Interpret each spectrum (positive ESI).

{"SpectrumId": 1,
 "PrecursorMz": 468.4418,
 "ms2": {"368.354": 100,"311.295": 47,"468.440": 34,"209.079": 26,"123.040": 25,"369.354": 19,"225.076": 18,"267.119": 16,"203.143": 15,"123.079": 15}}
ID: Composition C29H58NO3+; not identified further. A better scan would help confirm this. Eluted at 5.6 min.

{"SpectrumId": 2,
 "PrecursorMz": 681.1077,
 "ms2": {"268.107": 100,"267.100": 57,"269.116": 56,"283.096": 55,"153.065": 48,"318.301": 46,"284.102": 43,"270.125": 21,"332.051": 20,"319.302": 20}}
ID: By mass alone: 153.065 C7H9N2O2+. Eluted at 4.5 min.

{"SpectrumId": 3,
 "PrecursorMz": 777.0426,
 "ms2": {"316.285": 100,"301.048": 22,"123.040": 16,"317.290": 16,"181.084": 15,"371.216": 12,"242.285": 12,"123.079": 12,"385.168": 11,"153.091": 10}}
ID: By mass alone: 153.091 C9H13O2+. Eluted at 4.3 min.

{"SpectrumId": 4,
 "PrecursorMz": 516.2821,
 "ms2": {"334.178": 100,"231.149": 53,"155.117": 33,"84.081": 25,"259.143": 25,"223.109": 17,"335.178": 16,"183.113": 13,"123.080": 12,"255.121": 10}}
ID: C26H38N5O6+; most likely C26H37N5O6 as [M+H]+. No structure assigned. Confidence 0.87. Eluted at 5.3 min.
Fragment ions: 84.081: C5H10N+; 155.117: C8H15N2O+; 183.113: C9H15N2O2+; 231.149: C14H19N2O+; 259.143: C15H19N2O2+

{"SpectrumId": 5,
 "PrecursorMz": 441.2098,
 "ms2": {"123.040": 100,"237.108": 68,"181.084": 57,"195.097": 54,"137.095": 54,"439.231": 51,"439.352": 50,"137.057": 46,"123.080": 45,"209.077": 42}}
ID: C20H34NaO9+; most likely C20H34O9 as [M+Na]+. No structure assigned. A better scan would help confirm this. Confidence 0.81. Eluted at 6.5 min.
Fragment ions: 137.057: C6H10NaO2+; 181.084: C8H14NaO3+; 209.077: C9H14NaO4+

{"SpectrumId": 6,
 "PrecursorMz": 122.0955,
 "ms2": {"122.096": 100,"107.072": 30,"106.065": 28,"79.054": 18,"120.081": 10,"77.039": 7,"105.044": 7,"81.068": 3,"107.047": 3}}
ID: C8H12N+; most likely C8H11N as [M+H]+. No structure assigned. Confidence 0.89. Eluted at 6.5 min.
Possible structures for C8H11N [M+H]+ (probability): 2,4,6-Trimethylpyridine, Cc1cc(C)nc(C)c1 21%; 3,5-Xylidine, Cc1cc(C)cc(N)c1 4%; 2,3-Xylidine, Cc1cccc(N)c1C 3%; 2,4-Dimethylaniline, Cc1ccc(N)c(C)c1 3%; something else 69%
Fragment ions: 77.039: C6H5+ (loss of C2H7N); 79.054: C6H7+ (loss of C2H5N); 106.065: C7H8N+ (loss of CH4); 107.072: C7H9N+•; 122.096: precursor

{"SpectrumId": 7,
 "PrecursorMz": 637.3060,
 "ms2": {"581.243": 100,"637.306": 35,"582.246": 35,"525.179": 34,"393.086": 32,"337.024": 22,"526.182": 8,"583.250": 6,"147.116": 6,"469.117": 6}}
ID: Ion formula probably C33H51O8P2+. Confidence 0.58. Eluted at 6.1 min.
Possible structures for C33H50O8P2 [M+H]+ (probability): CC(C)(C)c1ccc(OP2(=O)OCC3(CO2)COP(=O)(Oc2ccc(C(C)(C)C)cc2C(C)(C)C)OC3)c(C(C)(C)C)c1 47%; something else 53%
Fragment ions: 147.116: C11H15+; 337.024: C11H15O8P2+; 393.086: C15H23O8P2+; 469.117: C21H27O8P2+ (loss of C12H24); 525.179: C25H35O8P2+ (loss of C8H16); 581.243: C29H43O8P2+ (loss of C4H8); 637.306: precursor

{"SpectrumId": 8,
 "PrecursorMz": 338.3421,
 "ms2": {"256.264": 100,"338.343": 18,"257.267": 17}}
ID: Likely N-cyclohexylhexadecanamide, CCCCCCCCCCCCCCCC(=O)NC1CCCCC1 or a close isomer (C22H43NO, [M+H]+). Likely class: Fatty Acyls. Confidence 0.74. Eluted at 6.7 min.
Possible structures for C22H43NO [M+H]+ (probability): N-cyclohexylhexadecanamide, CCCCCCCCCCCCCCCC(=O)NC1CCCCC1 74%; something else 26%
Fragment ions: 256.264: C16H34NO+ (loss of C6H10); 338.343: precursor

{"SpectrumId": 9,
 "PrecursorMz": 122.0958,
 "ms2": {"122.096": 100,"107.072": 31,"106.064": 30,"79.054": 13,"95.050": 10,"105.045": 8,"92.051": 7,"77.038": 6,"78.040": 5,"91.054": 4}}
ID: C8H12N+; most likely C8H11N as [M+H]+. No structure assigned. Confidence 0.88. Eluted at 6.4 min.
Possible structures for C8H11N [M+H]+ (probability): 2,4,6-Trimethylpyridine, Cc1cc(C)nc(C)c1 21%; 3,5-Xylidine, Cc1cc(C)cc(N)c1 4%; 2,3-Xylidine, Cc1cccc(N)c1C 3%; 2,4-Dimethylaniline, Cc1ccc(N)c(C)c1 3%; something else 69%
Fragment ions: 77.038: C6H5+ (loss of C2H7N); 79.054: C6H7+ (loss of C2H5N); 91.054: C7H7+ (loss of CH5N); 106.064: C7H8N+ (loss of CH4); 107.072: C7H9N+•; 122.096: precursor

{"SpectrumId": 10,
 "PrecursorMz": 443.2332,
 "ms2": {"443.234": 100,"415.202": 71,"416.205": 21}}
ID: Ion formula probably C28H31N2O3+. Likely class: Benzopyrans. Confidence 0.85. Eluted at 4.4 min.
Fragment ions: 415.202: C26H27N2O3+ (loss of C2H4); 443.234: precursor

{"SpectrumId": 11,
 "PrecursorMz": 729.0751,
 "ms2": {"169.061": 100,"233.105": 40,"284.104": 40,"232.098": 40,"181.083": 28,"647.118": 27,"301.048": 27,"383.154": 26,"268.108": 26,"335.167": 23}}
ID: By mass alone: 169.061 C7H9N2O3+. Eluted at 4.8 min.

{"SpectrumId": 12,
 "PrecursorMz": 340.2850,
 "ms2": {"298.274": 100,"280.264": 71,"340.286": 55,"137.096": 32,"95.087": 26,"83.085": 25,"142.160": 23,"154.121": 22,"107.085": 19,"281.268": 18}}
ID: Composition C20H38NO3+; not identified further. Eluted at 5.6 min.

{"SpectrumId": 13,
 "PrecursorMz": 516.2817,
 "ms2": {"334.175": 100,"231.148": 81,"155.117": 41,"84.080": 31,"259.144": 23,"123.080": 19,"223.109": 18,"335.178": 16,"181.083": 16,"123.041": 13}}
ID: C26H38N5O6+; most likely C26H37N5O6 as [M+H]+. No structure assigned. Confidence 0.84. Eluted at 5.3 min.
Fragment ions: 84.080: C5H10N+; 155.117: C8H15N2O+; 231.148: C14H19N2O+; 259.144: C15H19N2O2+; 334.175: C17H24N3O4+ (loss of C9H14N2O2)

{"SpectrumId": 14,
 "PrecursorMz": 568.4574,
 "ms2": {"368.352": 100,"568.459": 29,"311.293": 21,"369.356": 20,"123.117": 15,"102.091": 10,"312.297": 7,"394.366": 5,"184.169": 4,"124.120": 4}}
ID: C33H62NO6+; most likely C33H61NO6 as [M+H]+. No structure assigned. Confidence 0.82. Eluted at 5.6 min.
Possible structures for C33H61NO6 [M+H]+ (probability): CCCCCCCCCCCCCCCCCC(=O)OCCN1C(C)(C)CC(OC(=O)CCC(=O)O)CC1(C)C (in silico) 21%; something else 79%
Fragment ions: 102.091: C5H12NO+; 123.117: C9H15+; 184.169: C11H22NO+; 311.293: C20H39O2+; 368.352: C23H46NO2+; 394.366: C25H48NO2+ (loss of C8H14O4); 568.459: precursor

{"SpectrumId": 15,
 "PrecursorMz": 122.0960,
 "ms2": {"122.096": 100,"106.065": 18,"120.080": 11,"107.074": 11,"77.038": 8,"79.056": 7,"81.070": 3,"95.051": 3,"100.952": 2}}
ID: C8H12N+; most likely C8H11N as [M+H]+. No structure assigned. Eluted at 6.4 min.

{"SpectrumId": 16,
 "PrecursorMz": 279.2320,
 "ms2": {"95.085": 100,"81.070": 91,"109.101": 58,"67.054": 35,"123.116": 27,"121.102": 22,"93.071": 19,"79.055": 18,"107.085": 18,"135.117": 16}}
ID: Probably FA 18:3, C18H30O2, as [M+H]+. Confidence 0.81. Eluted at 4.9 min.
Fragment ions: 67.054: C5H7+; 79.055: C6H7+; 81.070: C6H9+ (loss of C12H22O2); 93.071: C7H9+ (loss of C11H22O2); 95.085: C7H11+ (loss of C11H20O2); 107.085: C8H11+ (loss of C10H20O2); 109.101: C8H13+ (loss of C10H18O2); 123.116: C9H15+ (loss of C9H16O2); 135.117: C10H15+ (loss of C8H16O2)

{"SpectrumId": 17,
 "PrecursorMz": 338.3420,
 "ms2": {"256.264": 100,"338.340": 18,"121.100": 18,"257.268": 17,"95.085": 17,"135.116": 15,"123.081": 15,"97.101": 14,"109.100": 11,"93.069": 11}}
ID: C22H44NO+; most likely C22H43NO as [M+H]+. No structure assigned. Confidence 0.76. Eluted at 6.8 min.
Fragment ions: 93.069: C7H9+; 95.085: C7H11+; 97.101: C7H13+; 121.100: C9H13+; 135.116: C10H15+; 256.264: C16H34NO+ (loss of C6H10); 338.340: precursor

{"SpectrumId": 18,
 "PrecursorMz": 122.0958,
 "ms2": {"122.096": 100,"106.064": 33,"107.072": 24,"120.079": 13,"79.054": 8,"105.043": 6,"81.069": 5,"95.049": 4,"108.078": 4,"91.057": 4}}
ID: By mass alone: 81.069 C6H9+, 79.054 C6H7+. Eluted at 6.5 min.

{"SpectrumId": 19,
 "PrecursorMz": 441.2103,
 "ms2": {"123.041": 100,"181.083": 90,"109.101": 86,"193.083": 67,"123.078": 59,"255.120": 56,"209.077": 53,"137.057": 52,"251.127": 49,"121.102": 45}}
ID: C20H34NaO9+; most likely C20H34O9 as [M+Na]+. No structure assigned. A better scan would help confirm this. Confidence 0.79. Eluted at 6.1 min.
Fragment ions: 109.101: C8H13+; 121.102: C9H13+; 137.057: C6H10NaO2+; 181.083: C8H14NaO3+; 193.083: C9H14NaO3+; 209.077: C9H14NaO4+; 251.127: C14H19O4+ (loss of C6H15NaO5); 255.120: C11H20NaO5+ (loss of C9H14O4)

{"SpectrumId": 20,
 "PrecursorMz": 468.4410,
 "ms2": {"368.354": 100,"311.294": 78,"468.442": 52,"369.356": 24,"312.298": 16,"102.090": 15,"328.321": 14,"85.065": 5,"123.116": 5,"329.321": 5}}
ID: Ion formula probably C29H58NO3+. A better scan would help confirm this. Eluted at 5.5 min.

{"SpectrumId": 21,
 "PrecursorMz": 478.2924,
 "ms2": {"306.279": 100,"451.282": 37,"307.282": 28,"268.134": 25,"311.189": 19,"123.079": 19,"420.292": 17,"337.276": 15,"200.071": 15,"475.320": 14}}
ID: C23H45NO7P+; most likely C23H44NO7P as [M+H]+. No structure assigned. Likely class: Glycerophospholipids. Confidence 0.78. Eluted at 4.8 min.
Possible structures for C23H44NO7P [M+H]+ (probability): GP-NAE 18:2, CCCCCC=CCC=CCCCCCCCC(=O)NCCOP(=O)(O)OCC(O)CO 39%; CCCCCC=CCC=CCCCCCCCC(=O)C(CN)OP(=O)(O)OCC(O)CO 6%; something else 55%
Fragment ions: 200.071: C12H10NO2+; 306.279: C20H36NO+ (loss of C3H9O6P); 451.282: C22H44O7P+ (loss of HCN)

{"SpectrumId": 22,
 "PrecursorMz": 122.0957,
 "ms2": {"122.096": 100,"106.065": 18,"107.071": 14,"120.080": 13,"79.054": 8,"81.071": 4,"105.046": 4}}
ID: C8H12N+; most likely C8H11N as [M+H]+. No structure assigned. Eluted at 6.5 min.

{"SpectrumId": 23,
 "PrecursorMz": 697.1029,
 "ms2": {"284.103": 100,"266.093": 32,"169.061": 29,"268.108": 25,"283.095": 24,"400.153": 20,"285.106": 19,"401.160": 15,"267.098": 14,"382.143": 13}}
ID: By mass alone: 169.061 C7H9N2O3+. Tentative formulas, best first: C20H27N8O16P2+ (100% of fragment height). Eluted at 4.3 min.

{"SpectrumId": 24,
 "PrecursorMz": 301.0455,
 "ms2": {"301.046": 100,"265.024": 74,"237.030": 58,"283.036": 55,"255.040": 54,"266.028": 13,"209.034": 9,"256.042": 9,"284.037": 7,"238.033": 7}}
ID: Neutral losses: 2 H2O to 265.024, CH2O2 to 255.040, CH2O2 + H2O to 237.030. Eluted at 5.7 min.

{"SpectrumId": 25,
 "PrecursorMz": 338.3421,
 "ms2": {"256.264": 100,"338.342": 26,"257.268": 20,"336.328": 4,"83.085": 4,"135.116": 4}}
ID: Likely N-cyclohexylhexadecanamide, CCCCCCCCCCCCCCCC(=O)NC1CCCCC1 or a close isomer (C22H43NO, [M+H]+). Likely class: Fatty Acyls. Confidence 0.71. Eluted at 6.7 min.
Possible structures for C22H43NO [M+H]+ (probability): N-cyclohexylhexadecanamide, CCCCCCCCCCCCCCCC(=O)NC1CCCCC1 71%; something else 29%
Fragment ions: 83.085: C6H11+; 135.116: C10H15+; 256.264: C16H34NO+ (loss of C6H10); 338.342: precursor

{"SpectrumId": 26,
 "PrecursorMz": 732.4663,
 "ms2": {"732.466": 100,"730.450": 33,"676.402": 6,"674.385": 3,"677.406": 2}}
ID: Neutral losses: C4H8 to 676.402. Tentative formulas, best first: C39H67NNaO10+ (90% of fragment height). Eluted at 6.6 min.

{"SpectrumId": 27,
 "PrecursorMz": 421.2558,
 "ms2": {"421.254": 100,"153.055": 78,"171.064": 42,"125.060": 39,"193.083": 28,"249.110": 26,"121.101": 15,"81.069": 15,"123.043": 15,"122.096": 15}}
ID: C22H38NaO6+; most likely C22H38O6 as [M+Na]+. No structure assigned. A better scan would help confirm this. Confidence 0.72. Eluted at 6.1 min.
Fragment ions: 81.069: C6H9+; 121.101: C9H13+; 125.060: C7H9O2+; 153.055: C8H9O3+; 171.064: C8H11O4+; 193.083: C9H14NaO3+; 249.110: C12H18NaO4+ (loss of C10H20O2); 421.254: precursor

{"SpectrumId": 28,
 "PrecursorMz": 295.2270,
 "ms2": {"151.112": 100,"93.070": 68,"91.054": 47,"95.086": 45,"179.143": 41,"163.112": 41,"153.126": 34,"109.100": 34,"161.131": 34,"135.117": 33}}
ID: C18H31O3+; most likely C18H30O3 as [M+H]+. No structure assigned. Confidence 0.81. Eluted at 5.2 min.
Fragment ions: 91.054: C7H7+; 93.070: C7H9+; 95.086: C7H11+; 109.100: C8H13+ (loss of C10H18O3); 135.117: C10H15+ (loss of C8H16O3); 151.112: C10H15O+ (loss of C8H16O2); 153.126: C10H17O+ (loss of C8H14O2); 163.112: C11H15O+ (loss of C7H16O2); 179.143: C12H19O+ (loss of C6H12O2)

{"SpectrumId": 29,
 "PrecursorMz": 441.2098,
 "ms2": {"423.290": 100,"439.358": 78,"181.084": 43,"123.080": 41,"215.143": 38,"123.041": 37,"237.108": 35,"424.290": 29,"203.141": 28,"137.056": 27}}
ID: C20H34NaO9+; most likely C20H34O9 as [M+Na]+. No structure assigned. A better scan would help confirm this. Confidence 0.77. Eluted at 6.7 min.
Fragment ions: 181.084: C8H14NaO3+; 203.141: C12H20NaO+; 215.143: C15H19O+; 237.108: C11H18NaO4+

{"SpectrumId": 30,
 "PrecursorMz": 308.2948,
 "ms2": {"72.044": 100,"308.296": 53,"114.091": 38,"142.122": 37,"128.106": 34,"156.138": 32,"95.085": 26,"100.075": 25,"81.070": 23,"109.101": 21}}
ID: A weak lead: FA 18:2 amide of dimethylamine, C20H37NO, [M+H]+. Confidence 0.59. Eluted at 6.2 min.
Fragment ions: 72.044: C3H6NO+; 81.070: C6H9+; 95.085: C7H11+; 100.075: C5H10NO+; 109.101: C8H13+ (loss of C12H25NO); 114.091: C6H12NO+ (loss of C14H26); 128.106: C7H14NO+ (loss of C13H24); 142.122: C8H16NO+ (loss of C12H22); 156.138: C9H18NO+ (loss of C11H20); 308.296: precursor

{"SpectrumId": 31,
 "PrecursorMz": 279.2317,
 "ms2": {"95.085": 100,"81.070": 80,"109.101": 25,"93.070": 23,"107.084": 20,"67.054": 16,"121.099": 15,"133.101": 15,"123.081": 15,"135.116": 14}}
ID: Probably FA 18:3, C18H30O2, as [M+H]+. Confidence 0.78. Eluted at 5.1 min.
Fragment ions: 67.054: C5H7+; 81.070: C6H9+ (loss of C12H22O2); 93.070: C7H9+ (loss of C11H22O2); 95.085: C7H11+ (loss of C11H20O2); 107.084: C8H11+ (loss of C10H20O2); 109.101: C8H13+ (loss of C10H18O2); 133.101: C10H13+ (loss of C8H18O2); 135.116: C10H15+ (loss of C8H16O2)

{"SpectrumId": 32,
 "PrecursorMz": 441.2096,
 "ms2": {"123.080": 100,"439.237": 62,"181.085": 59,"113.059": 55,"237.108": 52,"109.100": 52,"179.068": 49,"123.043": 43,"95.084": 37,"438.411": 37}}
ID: C20H34NaO9+; most likely C20H34O9 as [M+Na]+. No structure assigned. A better scan would help confirm this. Confidence 0.81. Eluted at 6.2 min.
Fragment ions: 109.100: C8H13+; 113.059: C6H9O2+; 179.068: C8H12NaO3+; 181.085: C10H13O3+

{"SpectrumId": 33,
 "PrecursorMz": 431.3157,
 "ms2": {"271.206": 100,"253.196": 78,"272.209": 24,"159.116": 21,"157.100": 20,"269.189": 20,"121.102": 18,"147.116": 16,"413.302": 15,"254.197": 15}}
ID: C27H43O4+; most likely C27H42O4 as [M+H]+. No structure assigned. Eluted at 5.2 min.

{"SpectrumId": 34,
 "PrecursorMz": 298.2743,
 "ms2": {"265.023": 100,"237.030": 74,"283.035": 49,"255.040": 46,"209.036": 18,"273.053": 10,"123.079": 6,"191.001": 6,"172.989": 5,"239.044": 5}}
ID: Ion formula probably C18H36NO2+. Much of the strong signal is not assigned to this ion. Eluted at 4.5 min.

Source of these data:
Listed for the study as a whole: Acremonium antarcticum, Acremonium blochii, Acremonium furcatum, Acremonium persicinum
Acquired on: impact HD
Preparation in this study: Fungi grown on Cheerios-based medium, extracted, analysed by LC-MS/MS on a Bruker impact HD QTOF.
Sample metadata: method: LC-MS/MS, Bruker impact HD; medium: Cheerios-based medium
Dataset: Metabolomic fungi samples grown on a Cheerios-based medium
